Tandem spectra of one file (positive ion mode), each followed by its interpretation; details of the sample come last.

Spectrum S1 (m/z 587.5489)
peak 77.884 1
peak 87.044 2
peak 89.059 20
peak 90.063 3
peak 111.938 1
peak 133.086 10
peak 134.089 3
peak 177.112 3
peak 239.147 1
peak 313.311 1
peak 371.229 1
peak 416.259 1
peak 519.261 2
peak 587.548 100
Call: [M+Na]+ of C36H72N2O2; a weak lead is N-[2-(hexadecanoylamino)ethyl]octadecanamide, CCCCCCCCCCCCCCCCCC(=O)NCCNC(=O)CCCCCCCCCCCCCCC or something close to it. Another ion of the same compound would help confirm this. Confidence 0.68. It comes off at 11.2 min.
Peaks:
- m/z 587.548 C36H72N2NaO2+ (precursor)
- m/z 313.311 C20H41O2+
- m/z 87.044 C4H7O2+

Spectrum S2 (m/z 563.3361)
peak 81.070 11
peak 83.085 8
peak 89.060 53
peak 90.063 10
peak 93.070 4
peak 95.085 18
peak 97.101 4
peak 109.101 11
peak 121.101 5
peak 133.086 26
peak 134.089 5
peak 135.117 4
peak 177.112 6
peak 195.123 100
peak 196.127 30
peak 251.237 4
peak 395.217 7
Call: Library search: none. No confident formula. Small ions: 109.101 C8H13+, 95.085 C7H11+, 89.060 C4H9O2+, 83.085 C6H11+, 81.070 C6H9+. It comes off at 11.3 min.

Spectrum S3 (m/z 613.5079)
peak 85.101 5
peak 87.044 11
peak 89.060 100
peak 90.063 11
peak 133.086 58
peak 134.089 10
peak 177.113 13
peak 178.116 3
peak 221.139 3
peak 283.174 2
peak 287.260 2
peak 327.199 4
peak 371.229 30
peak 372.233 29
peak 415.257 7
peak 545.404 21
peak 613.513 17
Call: Likely formula C32H66O9 ([M+NH4]+, ion C32H70NO9+). What was isolated is the M+1 isotope of that ion. Confidence 0.87. It comes off at 11.3 min.

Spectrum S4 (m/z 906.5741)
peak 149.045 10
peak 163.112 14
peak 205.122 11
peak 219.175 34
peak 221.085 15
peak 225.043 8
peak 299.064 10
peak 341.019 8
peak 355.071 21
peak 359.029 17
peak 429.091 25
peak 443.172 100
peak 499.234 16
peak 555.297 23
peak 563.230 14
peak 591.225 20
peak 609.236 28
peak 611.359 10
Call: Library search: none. No confident formula. Small ions: 163.112 C11H15O+. It comes off at 11.4 min.

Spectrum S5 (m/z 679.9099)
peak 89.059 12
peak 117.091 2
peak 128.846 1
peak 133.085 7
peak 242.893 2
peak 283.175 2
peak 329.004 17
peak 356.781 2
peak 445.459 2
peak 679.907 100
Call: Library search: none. No confident formula. Small ions: 117.091 C6H13O2+, 89.059 C4H9O2+. It comes off at 11.7 min.

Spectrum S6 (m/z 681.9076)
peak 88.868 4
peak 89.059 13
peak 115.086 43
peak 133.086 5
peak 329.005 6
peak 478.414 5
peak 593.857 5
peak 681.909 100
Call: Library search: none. No confident formula. Small ions: 115.086 C5H11N2O+, 89.059 C4H9O2+. It comes off at 11.7 min.

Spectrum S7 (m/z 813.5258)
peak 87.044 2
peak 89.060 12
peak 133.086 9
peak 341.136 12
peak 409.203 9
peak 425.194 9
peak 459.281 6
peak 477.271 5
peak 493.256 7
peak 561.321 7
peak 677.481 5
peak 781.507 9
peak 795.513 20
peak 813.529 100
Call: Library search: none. No confident formula. Neutral losses: H2O to 795.513. Small ions: 89.060 C4H9O2+, 87.044 C4H7O2+. It comes off at 11.7 min.

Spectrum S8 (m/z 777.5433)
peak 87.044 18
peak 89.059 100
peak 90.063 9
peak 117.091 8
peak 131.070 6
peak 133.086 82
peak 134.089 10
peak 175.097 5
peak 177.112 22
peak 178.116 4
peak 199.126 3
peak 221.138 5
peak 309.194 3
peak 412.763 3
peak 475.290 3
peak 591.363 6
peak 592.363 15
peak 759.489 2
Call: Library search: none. No confident formula. Small ions: 131.070 C6H11O3+, 117.091 C6H13O2+, 89.059 C4H9O2+, 87.044 C4H7O2+. It comes off at 11.8 min.

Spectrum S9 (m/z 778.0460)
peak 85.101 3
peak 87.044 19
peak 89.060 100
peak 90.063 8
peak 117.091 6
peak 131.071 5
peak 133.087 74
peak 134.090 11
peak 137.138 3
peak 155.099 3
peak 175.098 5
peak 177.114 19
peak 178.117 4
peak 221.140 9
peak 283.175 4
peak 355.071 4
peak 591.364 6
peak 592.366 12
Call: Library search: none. No confident formula. Small ions: 117.091 C6H13O2+, 89.060 C4H9O2+, 87.044 C4H7O2+. It comes off at 11.8 min.

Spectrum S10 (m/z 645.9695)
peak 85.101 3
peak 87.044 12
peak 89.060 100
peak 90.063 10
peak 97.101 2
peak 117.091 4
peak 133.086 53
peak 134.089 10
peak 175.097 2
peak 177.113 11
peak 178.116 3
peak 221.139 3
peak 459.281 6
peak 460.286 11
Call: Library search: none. No confident formula. Small ions: 89.060 C4H9O2+, 87.044 C4H7O2+. It comes off at 11.9 min.

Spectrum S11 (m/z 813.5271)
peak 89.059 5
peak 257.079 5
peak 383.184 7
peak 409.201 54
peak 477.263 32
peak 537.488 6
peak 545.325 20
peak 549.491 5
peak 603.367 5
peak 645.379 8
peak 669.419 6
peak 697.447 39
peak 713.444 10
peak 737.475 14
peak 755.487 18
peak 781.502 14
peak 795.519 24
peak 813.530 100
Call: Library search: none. No confident formula. Neutral losses: CH4O to 781.502. Small ions: 89.059 C4H9O2+. It comes off at 12.4 min.

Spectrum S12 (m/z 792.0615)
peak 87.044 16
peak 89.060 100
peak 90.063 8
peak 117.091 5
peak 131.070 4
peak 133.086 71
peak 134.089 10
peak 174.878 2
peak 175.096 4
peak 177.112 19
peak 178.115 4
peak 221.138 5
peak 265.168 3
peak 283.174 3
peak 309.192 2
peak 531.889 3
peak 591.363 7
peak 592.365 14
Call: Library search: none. No confident formula. Small ions: 89.060 C4H9O2+, 87.044 C4H7O2+. It comes off at 12.5 min.

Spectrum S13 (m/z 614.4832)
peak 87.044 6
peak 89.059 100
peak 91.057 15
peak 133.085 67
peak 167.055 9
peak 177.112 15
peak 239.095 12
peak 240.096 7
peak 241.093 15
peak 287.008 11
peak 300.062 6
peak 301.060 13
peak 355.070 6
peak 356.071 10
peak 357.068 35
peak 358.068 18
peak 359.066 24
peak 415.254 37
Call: Ion formula probably C31H68NO10+. Confidence 0.51. It comes off at 12.6 min.
Peaks:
- m/z 415.254 C18H39O10+
- m/z 241.093 C8H17O8+
- m/z 177.112 C8H17O4+
- m/z 167.055 C5H11O6+
- m/z 89.059 C4H9O2+
- m/z 87.044 C4H7O2+
Ranked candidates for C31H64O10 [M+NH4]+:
- CCCCCCCCCCCCCOCCOCCOCCOCCOCCOCCOCCOCCOCCO (0.14)
- other (0.86)

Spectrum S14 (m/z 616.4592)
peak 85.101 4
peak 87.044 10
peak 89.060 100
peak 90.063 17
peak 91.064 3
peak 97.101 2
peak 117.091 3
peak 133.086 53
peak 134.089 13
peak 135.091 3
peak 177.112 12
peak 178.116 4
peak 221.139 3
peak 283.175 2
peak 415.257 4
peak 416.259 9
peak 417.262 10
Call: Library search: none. No confident formula. Small ions: 89.060 C4H9O2+, 87.044 C4H7O2+. It comes off at 12.7 min.

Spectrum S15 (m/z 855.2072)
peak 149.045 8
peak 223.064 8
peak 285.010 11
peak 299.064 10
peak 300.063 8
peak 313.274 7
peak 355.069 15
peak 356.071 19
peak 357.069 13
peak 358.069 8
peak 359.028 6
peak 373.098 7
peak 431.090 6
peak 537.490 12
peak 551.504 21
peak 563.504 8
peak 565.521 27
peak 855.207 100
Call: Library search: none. No confident formula. It comes off at 12.7 min.

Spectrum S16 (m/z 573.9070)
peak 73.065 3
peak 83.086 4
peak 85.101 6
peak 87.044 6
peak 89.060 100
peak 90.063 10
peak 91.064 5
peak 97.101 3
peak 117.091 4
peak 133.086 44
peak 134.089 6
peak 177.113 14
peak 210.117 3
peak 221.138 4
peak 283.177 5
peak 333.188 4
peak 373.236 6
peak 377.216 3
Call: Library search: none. No confident formula. Small ions: 89.060 C4H9O2+, 87.044 C4H7O2+, 85.101 C6H13+. It comes off at 12.7 min.

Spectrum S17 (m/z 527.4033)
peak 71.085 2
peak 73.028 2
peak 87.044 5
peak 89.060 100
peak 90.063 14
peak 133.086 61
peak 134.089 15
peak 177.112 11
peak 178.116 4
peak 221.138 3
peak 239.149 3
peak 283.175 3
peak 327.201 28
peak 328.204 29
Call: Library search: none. No confident formula. Small ions: 89.060 C4H9O2+, 87.044 C4H7O2+. It comes off at 12.8 min.

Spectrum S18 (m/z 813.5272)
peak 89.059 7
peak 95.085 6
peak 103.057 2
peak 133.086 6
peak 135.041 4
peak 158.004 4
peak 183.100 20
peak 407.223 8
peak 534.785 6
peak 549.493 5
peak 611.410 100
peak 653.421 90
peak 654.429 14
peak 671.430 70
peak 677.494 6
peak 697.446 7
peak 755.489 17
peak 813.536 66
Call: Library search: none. No confident formula. Small ions: 95.085 C7H11+, 89.059 C4H9O2+. It comes off at 13.4 min.

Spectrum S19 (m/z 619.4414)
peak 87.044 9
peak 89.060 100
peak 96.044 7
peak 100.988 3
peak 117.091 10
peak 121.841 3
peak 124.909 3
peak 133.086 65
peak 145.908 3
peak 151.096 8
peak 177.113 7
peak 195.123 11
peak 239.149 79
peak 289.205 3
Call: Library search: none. No confident formula. Small ions: 117.091 C6H13O2+, 89.060 C4H9O2+, 87.044 C4H7O2+. It comes off at 13.5 min.

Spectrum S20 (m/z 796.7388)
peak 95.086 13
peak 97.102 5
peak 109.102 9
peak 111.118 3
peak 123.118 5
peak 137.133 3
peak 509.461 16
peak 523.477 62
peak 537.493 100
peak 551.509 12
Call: The ion is C49H98NO6+. A better scan would help confirm this. It comes off at 13.7 min.

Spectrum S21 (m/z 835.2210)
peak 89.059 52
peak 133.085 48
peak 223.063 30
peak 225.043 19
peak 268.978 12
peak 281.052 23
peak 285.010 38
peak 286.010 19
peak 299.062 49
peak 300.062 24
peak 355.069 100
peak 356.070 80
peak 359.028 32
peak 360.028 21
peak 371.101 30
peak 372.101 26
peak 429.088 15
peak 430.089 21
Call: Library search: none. No confident formula. Small ions: 89.059 C4H9O2+. It comes off at 13.7 min.

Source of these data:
Organism: Burkholderia
MS platform: Orbitrap ID-X
Method: Orbitrap ID-X LC-MS/MS
Extract: methanol pellet extraction
Dataset: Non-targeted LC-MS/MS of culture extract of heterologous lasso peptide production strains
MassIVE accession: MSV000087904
